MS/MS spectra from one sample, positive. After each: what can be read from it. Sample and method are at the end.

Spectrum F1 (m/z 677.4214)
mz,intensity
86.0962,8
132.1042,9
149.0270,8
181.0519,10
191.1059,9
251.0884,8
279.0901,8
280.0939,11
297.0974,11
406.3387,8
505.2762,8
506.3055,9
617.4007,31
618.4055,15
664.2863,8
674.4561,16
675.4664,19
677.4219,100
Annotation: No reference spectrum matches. Formula: undetermined. Mass differences fit C2H4O2 to 617.4007. Small ions: 86.0962 C5H12N+. Often a marker: 86.0962 (leucine or isoleucine immonium); isomers are possible. Retention 585 s.

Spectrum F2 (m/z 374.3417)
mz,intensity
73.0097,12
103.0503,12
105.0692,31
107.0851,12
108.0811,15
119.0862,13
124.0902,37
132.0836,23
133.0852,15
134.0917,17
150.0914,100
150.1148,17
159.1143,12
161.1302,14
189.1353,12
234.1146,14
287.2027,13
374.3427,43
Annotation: Tentative composition C25H44NO+. Much of the strong signal is not assigned to this ion. Retention 611 s.

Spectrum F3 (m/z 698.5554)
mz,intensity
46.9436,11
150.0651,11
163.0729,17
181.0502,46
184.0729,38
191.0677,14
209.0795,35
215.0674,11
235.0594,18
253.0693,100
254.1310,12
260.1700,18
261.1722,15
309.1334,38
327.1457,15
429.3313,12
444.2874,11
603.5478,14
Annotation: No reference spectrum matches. Formula: undetermined. Retention 607 s.

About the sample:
Organism: Pseudomonas aeruginosa
Acquired on: maXis
Strain: PACF08
Treatment: no bicarbonate (control)
Study: Bicarbonate and Pseudomonas 3D
Accession: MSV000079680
